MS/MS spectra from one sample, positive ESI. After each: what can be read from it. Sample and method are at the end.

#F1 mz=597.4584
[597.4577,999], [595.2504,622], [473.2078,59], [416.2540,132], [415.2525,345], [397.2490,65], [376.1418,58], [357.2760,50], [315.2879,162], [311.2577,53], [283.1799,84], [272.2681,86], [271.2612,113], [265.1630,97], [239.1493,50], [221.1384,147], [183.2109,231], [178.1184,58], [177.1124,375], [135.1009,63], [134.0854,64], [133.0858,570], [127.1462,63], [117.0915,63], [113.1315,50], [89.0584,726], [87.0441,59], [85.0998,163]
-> C31H65O10+; most likely C31H64O10 as [M+H]+. No structure assigned. It comes off at 6.8 min.
Ranked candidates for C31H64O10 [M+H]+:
- CCCCCCCCCCCCCOCCOCCOCCOCCOCCOCCOCCOCCOCCO 0.35
- CCCCCCCCCCC(C)COCCOCCOCCOCCOCCOCCOCCOCCOCCO 0.04
- CC(C)CCCCCCCCCCOCCOCCOCCOCCOCCOCCOCCOCCOCCO 0.04
- CCCCCCCC(CCCCC)OCCOCCOCCOCCOCCOCCOCCOCCOCCO 0.03
- something else 0.54
Peaks:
- 87.0441: C4H7O2+
- 89.0584: C4H9O2+
- 113.1315: C8H17+
- 133.0858: C6H13O3+
- 135.1009: C6H15O3+
- 221.1384: C10H21O5+
- 265.1630: C12H25O6+
- 271.2612: C17H35O2+
- 311.2577: C19H35O3+
- 315.2879: C19H39O3+
- 415.2525: C18H39O10+
- 597.4577: C31H65O10+ precursor

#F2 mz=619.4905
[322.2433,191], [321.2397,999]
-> Best ion formula, uncertain: C36H68NaO6+. It comes off at 6.6 min.
Peaks:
- 321.2397: C18H34NaO3+

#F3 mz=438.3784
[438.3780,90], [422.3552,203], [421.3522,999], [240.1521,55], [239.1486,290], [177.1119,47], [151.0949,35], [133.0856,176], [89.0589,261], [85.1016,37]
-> C23H52NO6+; most likely C23H48O6 as [M+NH4]+. No structure assigned. It comes off at 6.8 min.

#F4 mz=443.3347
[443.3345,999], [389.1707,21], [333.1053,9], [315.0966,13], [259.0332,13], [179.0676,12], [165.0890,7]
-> Best ion formula, uncertain: C23H48NaO6+. This ion alone may not settle the call. It comes off at 6.6 min.

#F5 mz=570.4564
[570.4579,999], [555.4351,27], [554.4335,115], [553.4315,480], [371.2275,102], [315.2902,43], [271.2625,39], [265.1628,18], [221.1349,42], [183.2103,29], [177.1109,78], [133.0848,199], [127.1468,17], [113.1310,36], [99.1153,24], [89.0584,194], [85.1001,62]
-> Best ion formula, uncertain: C29H64NO9+. This ion alone may not settle the call. It comes off at 6.6 min.

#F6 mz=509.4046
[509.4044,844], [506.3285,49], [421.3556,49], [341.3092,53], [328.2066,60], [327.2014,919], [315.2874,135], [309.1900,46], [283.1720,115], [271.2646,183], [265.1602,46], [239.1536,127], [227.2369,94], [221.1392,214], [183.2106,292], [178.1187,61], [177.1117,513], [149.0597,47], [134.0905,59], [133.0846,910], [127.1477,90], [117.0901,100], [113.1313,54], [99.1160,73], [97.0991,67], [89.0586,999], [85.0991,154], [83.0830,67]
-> C27H57O8+; most likely C27H56O8 as [M+H]+. No structure assigned. It comes off at 6.8 min.
Ranked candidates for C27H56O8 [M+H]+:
- CCCCCCCCCCCCCOCCOCCOCCOCCOCCOCCOCCO 0.27
- CC(C)CCCCCCCCCCOCCOCCOCCOCCOCCOCCOCCO 0.11
- something else 0.62
Peaks:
- 99.1160: C7H15+
- 113.1313: C8H17+
- 117.0901: C6H13O2+
- 127.1477: C9H19+
- 149.0597: C9H9O2+
- 183.2106: C13H27+
- 227.2369: C15H31O+
- 309.1900: C14H29O7+
- 315.2874: C19H39O3+
- 509.4044: C27H57O8+ precursor

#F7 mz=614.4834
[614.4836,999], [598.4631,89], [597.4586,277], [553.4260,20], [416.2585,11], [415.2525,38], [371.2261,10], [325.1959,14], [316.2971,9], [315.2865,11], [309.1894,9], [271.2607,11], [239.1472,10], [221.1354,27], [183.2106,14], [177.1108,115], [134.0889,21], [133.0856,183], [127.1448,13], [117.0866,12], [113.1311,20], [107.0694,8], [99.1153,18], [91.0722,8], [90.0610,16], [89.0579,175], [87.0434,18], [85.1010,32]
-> Best ion formula, uncertain: C31H68NO10+. This scan alone may not settle the call. It comes off at 6.6 min.

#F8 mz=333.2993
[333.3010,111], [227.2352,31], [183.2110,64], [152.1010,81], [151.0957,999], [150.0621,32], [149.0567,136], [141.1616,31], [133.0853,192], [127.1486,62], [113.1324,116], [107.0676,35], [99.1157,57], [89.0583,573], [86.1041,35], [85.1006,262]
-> C19H41O4+; most likely C19H40O4 as [M+H]+. No structure assigned. Class: Organooxygen compounds. This scan alone may not settle the call. It comes off at 6.7 min.
Ranked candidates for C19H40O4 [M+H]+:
- 2-[2-(2-tridecoxyethoxy)ethoxy]ethanol, CCCCCCCCCCCCCOCCOCCOCCO 0.46
- 2-[2-[2-(11-methyldodecoxy)ethoxy]ethoxy]ethanol, CC(C)CCCCCCCCCCOCCOCCOCCO 0.04
- something else 0.50
Peaks:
- 85.1006: C6H13+
- 99.1157: C7H15+
- 113.1324: C8H17+
- 151.0957: C6H15O4+
- 333.3010: C19H41O4+ precursor

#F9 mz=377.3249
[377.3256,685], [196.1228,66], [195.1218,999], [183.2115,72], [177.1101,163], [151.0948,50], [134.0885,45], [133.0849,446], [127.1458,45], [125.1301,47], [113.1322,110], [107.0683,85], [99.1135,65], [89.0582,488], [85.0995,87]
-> Best ion formula, uncertain: C21H45O5+. This ion alone may not settle the call. It comes off at 6.7 min.
Peaks:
- 113.1322: C8H17+
- 151.0948: C6H15O4+
- 195.1218: C8H19O5+
- 377.3256: C21H45O5+ precursor

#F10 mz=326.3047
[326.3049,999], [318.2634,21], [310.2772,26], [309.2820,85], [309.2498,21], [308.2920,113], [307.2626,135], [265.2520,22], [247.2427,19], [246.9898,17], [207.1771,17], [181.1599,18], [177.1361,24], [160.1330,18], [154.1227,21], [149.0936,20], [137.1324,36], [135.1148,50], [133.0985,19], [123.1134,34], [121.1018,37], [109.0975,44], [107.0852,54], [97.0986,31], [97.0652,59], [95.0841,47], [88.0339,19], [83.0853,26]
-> Ion formula C20H40NO2+; adduct and structure open. It comes off at 6.8 min.

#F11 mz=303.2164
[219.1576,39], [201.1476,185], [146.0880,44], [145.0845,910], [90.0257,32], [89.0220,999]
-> [M+H]+ of C16H30O5, probably dibutyl 2-butoxybutanedioate, CCCCOC(=O)CC(OCCCC)C(=O)OCCCC. It comes off at 6.6 min.
Ranked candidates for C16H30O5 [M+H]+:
- dibutyl 2-butoxybutanedioate, CCCCOC(=O)CC(OCCCC)C(=O)OCCCC 0.72
- bis(2-methylpropyl) 2-(2-methylpropoxy)butanedioate, CC(C)COC(=O)CC(OCC(C)C)C(=O)OCC(C)C 0.03
- something else 0.25
Peaks:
- 89.0220: C3H5O3+
- 145.0845: C7H13O3+
- 201.1476: C11H21O3+

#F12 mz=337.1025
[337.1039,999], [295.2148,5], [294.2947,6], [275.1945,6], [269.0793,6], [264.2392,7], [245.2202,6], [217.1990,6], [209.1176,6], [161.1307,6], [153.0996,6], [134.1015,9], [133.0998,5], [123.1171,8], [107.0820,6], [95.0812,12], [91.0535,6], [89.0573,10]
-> Best ion formula, uncertain: C18H18NaO5+. This scan alone may not settle the call. It comes off at 6.8 min.

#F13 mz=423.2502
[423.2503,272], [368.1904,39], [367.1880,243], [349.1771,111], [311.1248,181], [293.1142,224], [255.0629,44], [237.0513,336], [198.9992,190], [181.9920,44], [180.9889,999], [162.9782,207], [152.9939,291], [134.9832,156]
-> [M+H]+ of C20H39O7P, probably dibutyl 2-dibutoxyphosphorylbutanedioate, CCCCOC(=O)CC(C(=O)OCCCC)P(=O)(OCCCC)OCCCC. It comes off at 6.6 min.
Ranked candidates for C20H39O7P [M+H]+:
- dibutyl 2-dibutoxyphosphorylbutanedioate, CCCCOC(=O)CC(C(=O)OCCCC)P(=O)(OCCCC)OCCCC 0.76
- something else 0.24
Peaks:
- 134.9832: C3H4O4P+
- 152.9939: C3H6O5P+
- 162.9782: C4H4O5P+
- 180.9889: C4H6O6P+
- 198.9992: C4H8O7P+
- 237.0513: C8H14O6P+
- 293.1142: C12H22O6P+
- 311.1248: C12H24O7P+
- 349.1771: C16H30O6P+
- 423.2503: C20H40O7P+ precursor

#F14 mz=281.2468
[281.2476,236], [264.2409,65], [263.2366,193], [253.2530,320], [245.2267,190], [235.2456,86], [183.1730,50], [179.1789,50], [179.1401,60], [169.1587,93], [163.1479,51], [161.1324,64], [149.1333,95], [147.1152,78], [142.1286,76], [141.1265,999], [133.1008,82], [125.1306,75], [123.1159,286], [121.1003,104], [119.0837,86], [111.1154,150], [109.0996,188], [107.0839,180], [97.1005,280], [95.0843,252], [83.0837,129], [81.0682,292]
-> Ion formula C18H33O2+; adduct and structure open. This scan alone may not settle the call. It comes off at 6.6 min.
Peaks:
- 95.0843: C7H11+
- 97.1005: C7H13+
- 111.1154: C8H15+
- 121.1003: C9H13+
- 123.1159: C9H15+
- 133.1008: C10H13+
- 141.1265: C9H17O+
- 147.1152: C11H15+
- 163.1479: C12H19+
- 169.1587: C11H21O+
- 179.1789: C13H23+
- 183.1730: C12H23O+
- 263.2366: C18H31O+
- 281.2476: C18H33O2+ precursor

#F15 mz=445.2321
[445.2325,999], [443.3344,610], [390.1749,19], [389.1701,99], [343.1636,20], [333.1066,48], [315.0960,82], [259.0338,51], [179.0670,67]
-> Best ion formula, uncertain: C20H39NaO7P+. It comes off at 6.6 min.

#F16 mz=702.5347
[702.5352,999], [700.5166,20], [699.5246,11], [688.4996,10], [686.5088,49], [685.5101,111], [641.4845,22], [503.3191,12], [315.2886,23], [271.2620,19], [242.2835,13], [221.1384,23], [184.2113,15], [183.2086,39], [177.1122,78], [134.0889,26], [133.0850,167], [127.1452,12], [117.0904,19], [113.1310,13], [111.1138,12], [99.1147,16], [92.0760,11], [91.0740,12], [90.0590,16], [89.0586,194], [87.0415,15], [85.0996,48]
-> Tentatively CCCCCCCCCCCCCOCCOCCOCCOCCOCCOCCOCCOCCOCCOCCOCCO or a related isomer (C35H72O12, [M+NH4]+). It comes off at 6.7 min.
Ranked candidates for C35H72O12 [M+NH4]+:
- CCCCCCCCCCCCCOCCOCCOCCOCCOCCOCCOCCOCCOCCOCCOCCO 0.41
- CC(C)CCCCCCCCCCOCCOCCOCCOCCOCCOCCOCCOCCOCCOCCOCCO 0.07
- something else 0.52
Peaks:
- 89.0586: C4H9O2+
- 91.0740: C4H11O2+
- 113.1310: C8H17+
- 117.0904: C6H13O2+
- 133.0850: C6H13O3+
- 177.1122: C8H17O4+
- 242.2835: C16H36N+
- 271.2620: C17H35O2+
- 315.2886: C19H39O3+
- 702.5352: C35H76NO12+ precursor

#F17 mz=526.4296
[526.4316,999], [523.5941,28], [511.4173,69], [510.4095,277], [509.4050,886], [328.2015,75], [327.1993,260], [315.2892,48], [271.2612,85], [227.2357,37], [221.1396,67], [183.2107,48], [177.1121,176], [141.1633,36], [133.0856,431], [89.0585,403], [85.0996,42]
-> C27H60NO8+; most likely C27H56O8 as [M+NH4]+. No structure assigned. It comes off at 6.8 min.
Ranked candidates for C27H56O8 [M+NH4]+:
- CCCCCCCCCCCCCOCCOCCOCCOCCOCCOCCOCCO 0.23
- CC(C)CCCCCCCCCCOCCOCCOCCOCCOCCOCCOCCO 0.16
- something else 0.61
Peaks:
- 141.1633: C10H21+
- 183.2107: C13H27+
- 227.2357: C15H31O+
- 271.2612: C17H35O2+
- 327.1993: C14H31O8+
- 526.4316: C27H60NO8+ precursor

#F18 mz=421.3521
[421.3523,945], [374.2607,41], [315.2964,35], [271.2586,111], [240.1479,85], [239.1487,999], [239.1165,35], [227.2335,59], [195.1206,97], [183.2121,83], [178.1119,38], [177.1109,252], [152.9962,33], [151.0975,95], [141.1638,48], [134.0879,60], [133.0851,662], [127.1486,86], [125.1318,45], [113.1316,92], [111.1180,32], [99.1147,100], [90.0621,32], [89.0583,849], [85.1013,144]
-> Low-mass fragments fit 151.0975 C7H11N4+, 133.0851 C6H13O3+, 113.1316 C8H17+, 85.1013 C6H13+. Formula: undetermined. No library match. It comes off at 6.8 min.

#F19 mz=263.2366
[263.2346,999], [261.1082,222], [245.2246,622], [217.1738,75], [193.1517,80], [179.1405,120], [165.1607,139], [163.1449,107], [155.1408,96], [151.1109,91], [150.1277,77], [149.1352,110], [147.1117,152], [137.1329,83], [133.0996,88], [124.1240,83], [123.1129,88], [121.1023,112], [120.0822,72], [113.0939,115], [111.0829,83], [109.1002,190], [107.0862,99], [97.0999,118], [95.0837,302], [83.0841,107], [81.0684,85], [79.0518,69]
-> Mass differences fit H2O to 245.2246. Low-mass fragments fit 151.1109 C10H15O+, 109.1002 C8H13+. Formula: undetermined. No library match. It comes off at 6.8 min.

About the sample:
Source: Homo sapiens
MS platform: maXis
Sample metadata: material: feces
Study: Danone fermentation study
MassIVE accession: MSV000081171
